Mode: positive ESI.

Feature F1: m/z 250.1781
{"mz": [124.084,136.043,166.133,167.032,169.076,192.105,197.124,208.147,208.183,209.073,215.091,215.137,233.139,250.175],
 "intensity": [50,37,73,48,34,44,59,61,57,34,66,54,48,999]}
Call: Not annotated. Retention time: 0.4 min.

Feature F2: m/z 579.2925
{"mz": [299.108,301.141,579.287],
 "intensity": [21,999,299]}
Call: Ion formula probably C32H44NaO8+. This scan alone may not settle the call. Retention time: 0.4 min.

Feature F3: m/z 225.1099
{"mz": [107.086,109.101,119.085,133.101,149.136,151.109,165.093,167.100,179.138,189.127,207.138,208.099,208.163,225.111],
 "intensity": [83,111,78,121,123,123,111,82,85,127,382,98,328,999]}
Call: Losses from the precursor: C2H2O3 to 151.109. Fragments with one fitting formula: 133.101 C10H13+, 119.085 C9H11+, 109.101 C8H13+. Retention time: 0.4 min.

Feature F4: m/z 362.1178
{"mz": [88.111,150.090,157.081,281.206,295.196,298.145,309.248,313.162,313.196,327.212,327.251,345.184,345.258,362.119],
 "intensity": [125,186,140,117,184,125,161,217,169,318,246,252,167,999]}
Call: Fragments with one fitting formula: 88.111 C5H14N+. Retention time: 0.5 min.

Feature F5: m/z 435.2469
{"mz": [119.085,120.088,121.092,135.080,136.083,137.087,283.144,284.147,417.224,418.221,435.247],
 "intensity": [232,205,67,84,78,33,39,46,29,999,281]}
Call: Fragments with one fitting formula: 119.085 C9H11+. Candidate ion formulas, none certain: C21H36N2NaO6+ 0.39. Retention time: 0.6 min.

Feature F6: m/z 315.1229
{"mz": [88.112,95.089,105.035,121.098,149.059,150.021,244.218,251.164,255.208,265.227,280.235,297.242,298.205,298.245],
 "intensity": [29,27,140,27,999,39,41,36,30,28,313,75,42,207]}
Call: Ion C18H19O5+, likely [M+H]+ of C18H18O5; structure open. This scan alone may not settle the call. Retention time: 0.8 min.
Possible structures for C18H18O5 [M+H]+ (probability): Diethylene glycol dibenzoate, O=C(OCCOCCOC(=O)c1ccccc1)c1ccccc1 (0.31) | something else (0.69)
Peak formulas, by exact mass: 149.059 C9H9O2+ loss of C9H10O3

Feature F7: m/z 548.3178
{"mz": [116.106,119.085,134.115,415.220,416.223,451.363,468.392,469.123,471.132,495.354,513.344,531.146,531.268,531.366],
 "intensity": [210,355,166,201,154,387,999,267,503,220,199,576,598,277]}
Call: Fragments with one fitting formula: 119.085 C9H11+. Retention time: 0.8 min.

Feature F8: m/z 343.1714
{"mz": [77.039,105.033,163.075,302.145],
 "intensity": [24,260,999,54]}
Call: Candidate ion formulas, none certain: C12H27N2O9+ 0.68. If C12H27N2O9+: assigned ions: 302.145 C10H24NO9+, 163.075 C10H11O2+, 105.033 C7H5O+. Retention time: 0.9 min.

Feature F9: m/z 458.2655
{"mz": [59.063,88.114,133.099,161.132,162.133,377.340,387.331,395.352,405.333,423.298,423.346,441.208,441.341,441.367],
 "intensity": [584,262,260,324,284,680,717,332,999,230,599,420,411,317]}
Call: Fragments with one fitting formula: 161.132 C12H17+. Retention time: 0.9 min.

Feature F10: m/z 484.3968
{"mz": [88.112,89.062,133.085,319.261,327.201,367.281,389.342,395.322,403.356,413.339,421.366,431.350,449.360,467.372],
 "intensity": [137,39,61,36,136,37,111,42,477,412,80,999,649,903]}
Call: Losses from the precursor: H2O + NH3 to 449.360. Fragments with one fitting formula: 88.112 C5H14N+. Retention time: 1.0 min.

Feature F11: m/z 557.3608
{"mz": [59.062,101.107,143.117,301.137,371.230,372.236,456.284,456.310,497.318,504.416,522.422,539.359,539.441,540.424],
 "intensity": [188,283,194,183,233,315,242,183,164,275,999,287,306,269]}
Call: Fragments with one fitting formula: 101.107 C5H13N2+. Retention time: 1.1 min.

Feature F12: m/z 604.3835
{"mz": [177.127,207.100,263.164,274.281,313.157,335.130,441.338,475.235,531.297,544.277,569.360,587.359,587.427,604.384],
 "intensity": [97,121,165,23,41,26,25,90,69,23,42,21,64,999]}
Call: [M+NH4]+ of C34H50O8; best candidate, uncertain: Cc1cc(CCC(=O)OCCOCCOCCOC(=O)CCc2cc(C)c(O)c(C(C)(C)C)c2)cc(C(C)(C)C)c1O. Class: Benzene and substituted derivatives. Retention time: 1.1 min.
Possible structures for C34H50O8 [M+NH4]+ (probability): Cc1cc(CCC(=O)OCCOCCOCCOC(=O)CCc2cc(C)c(O)c(C(C)(C)C)c2)cc(C(C)(C)C)c1O (0.67) | something else (0.33)
Peak formulas, by exact mass: 604.384 C34H54NO8+ (precursor) | 587.359 C34H51O8+ loss of NH3 | 531.297 C30H43O8+ loss of C4H11N | 313.157 C23H21O+ | 263.164 C16H23O3+ | 207.100 C12H15O3+ | 177.127 C12H17O+

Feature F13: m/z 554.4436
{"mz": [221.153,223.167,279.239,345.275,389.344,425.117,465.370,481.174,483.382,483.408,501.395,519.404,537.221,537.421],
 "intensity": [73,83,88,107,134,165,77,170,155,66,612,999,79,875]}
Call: Ion C32H60NO6+, likely [M+NH4]+ of C32H56O6; structure open. Retention time: 1.1 min.
Possible structures for C32H56O6 [M+NH4]+ (probability): CCOC(=O)CCC1(C)C(C(C)(O)CO)CCC2(C)C1CCC1C(C3(C)CCC(C(C)(C)O)O3)CCC12C (0.11) | C=CC=CC(C)C(O)C(C)C1CCC(C)CC(C)C(O)C(C)C=CC(O)CC(O)C(C)CCCCC(=O)O1 (0.04) | something else (0.85)
Peak formulas, by exact mass: 519.404 C32H55O5+ loss of H2O + NH3 | 501.395 C32H53O4+ loss of 2 H2O + NH3 | 483.382 C32H51O3+ loss of H9NO3 | 465.370 C32H49O2+ loss of H11NO4 | 221.153 C14H21O2+

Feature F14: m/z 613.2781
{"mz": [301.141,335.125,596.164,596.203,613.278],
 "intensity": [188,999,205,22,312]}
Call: Candidate ion formulas, none certain: C35H42NaO8+ 0.09. Retention time: 1.1 min.

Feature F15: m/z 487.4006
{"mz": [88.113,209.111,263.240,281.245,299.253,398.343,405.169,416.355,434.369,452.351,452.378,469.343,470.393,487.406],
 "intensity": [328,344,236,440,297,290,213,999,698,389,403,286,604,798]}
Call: Unknown. Retention time: 1.2 min.

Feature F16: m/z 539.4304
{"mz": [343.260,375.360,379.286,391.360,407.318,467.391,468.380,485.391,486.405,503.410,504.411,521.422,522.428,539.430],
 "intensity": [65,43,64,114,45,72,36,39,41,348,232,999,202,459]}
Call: Ion C32H59O6+, likely [M+H]+ of C32H58O6; structure open. Retention time: 1.5 min.
Possible structures for C32H58O6 [M+H]+ (probability): 13,20-dioxodotriacontanedioic acid, O=C(O)CCCCCCCCCCCC(=O)CCCCCCC(=O)CCCCCCCCCCCC(=O)O (0.11) | something else (0.89)
Peak formulas, by exact mass: 539.430 C32H59O6+ (precursor) | 521.422 C32H57O5+ loss of H2O | 503.410 C32H55O4+ loss of 2 H2O | 379.286 C23H39O4+ loss of C9H20O2 | 375.360 C26H47O+ loss of C6H12O5

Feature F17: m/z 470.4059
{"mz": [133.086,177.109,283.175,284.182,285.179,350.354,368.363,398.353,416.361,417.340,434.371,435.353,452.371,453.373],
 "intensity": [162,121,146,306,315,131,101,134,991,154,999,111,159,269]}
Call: Fragments with one fitting formula: 133.086 C6H13O3+. Retention time: 1.6 min.

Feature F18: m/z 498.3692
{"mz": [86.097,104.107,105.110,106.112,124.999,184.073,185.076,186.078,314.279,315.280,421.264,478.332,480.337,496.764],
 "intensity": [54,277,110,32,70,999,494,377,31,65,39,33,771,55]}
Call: Fragments with one fitting formula: 104.107 C5H14NO+, 86.097 C5H12N+. Retention time: 1.6 min.

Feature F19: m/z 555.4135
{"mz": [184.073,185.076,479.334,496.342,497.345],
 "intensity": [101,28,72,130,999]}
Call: Candidate ion formulas, none certain: C27H60N2O7P+ 0.16. Retention time: 1.6 min.

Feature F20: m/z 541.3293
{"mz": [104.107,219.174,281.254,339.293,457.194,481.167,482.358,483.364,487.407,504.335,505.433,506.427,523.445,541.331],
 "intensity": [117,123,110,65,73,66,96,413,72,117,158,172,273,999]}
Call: Fragments with one fitting formula: 104.107 C5H14NO+. Retention time: 1.8 min.

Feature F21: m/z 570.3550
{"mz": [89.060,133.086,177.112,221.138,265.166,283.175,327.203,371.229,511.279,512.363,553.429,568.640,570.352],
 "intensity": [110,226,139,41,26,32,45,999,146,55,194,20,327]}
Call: Ion formula C28H54NNaO7P+; adduct and structure open. Another ion of the same compound would help confirm this. Retention time: 1.9 min.

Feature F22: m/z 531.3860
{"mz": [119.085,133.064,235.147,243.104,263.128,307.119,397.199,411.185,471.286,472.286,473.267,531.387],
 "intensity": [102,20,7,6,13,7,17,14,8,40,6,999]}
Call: Ion C27H56NaO8+, likely [M+Na]+ of C27H56O8; structure open. Class: Organooxygen compounds. Another ion of the same compound would help confirm this. Retention time: 2.0 min.
Peak formulas, by exact mass: 531.387 C27H56NaO8+ (precursor) | 133.064 C9H9O+ | 119.085 C9H11+

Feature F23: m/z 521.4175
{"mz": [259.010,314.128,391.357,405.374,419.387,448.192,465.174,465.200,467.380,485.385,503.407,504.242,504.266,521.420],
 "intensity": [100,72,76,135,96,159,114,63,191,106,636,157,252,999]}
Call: Ion C32H57O5+, likely [M+H]+ of C32H56O5; structure open. Retention time: 2.1 min.

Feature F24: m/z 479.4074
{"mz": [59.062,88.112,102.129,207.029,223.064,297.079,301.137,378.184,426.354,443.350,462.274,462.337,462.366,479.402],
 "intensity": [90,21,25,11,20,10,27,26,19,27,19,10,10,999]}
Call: Ion formula C25H55N2O6+; adduct and structure open. Another ion of the same compound would help confirm this. Retention time: 2.1 min.

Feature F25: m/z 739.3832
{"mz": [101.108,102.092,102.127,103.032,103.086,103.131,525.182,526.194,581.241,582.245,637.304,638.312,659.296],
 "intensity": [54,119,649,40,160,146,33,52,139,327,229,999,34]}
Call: Fragments with one fitting formula: 103.086 C4H11N2O+, 102.127 C6H16N+, 102.092 C5H12NO+, 101.108 C5H13N2+. Retention time: 2.6 min.

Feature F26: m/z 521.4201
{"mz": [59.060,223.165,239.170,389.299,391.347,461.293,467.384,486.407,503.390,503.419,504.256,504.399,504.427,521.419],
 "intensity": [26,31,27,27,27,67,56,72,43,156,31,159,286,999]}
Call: Fragments with one fitting formula: 59.060 C2H7N2+. Retention time: 2.9 min.

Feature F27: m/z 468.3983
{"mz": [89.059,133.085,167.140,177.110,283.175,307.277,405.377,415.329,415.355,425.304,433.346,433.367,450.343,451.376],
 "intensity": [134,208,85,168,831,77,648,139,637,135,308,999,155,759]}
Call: Fragments with one fitting formula: 89.059 C4H9O2+. Retention time: 2.9 min.

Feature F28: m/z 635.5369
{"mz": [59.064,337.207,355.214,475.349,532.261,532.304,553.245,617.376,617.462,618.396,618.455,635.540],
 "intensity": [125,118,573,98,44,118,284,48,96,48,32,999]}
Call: Ion formula probably C38H71N2O5+. Another ion of the same compound would help confirm this. Retention time: 3.0 min.

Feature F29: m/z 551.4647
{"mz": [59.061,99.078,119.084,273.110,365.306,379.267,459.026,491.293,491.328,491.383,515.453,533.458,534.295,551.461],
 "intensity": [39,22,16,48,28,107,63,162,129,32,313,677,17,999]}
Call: Ion formula probably C29H63N2O7+. Another ion of the same compound would help confirm this. Retention time: 3.0 min.

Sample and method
Run type: pooled QC
Method: QTOF positive mode
Data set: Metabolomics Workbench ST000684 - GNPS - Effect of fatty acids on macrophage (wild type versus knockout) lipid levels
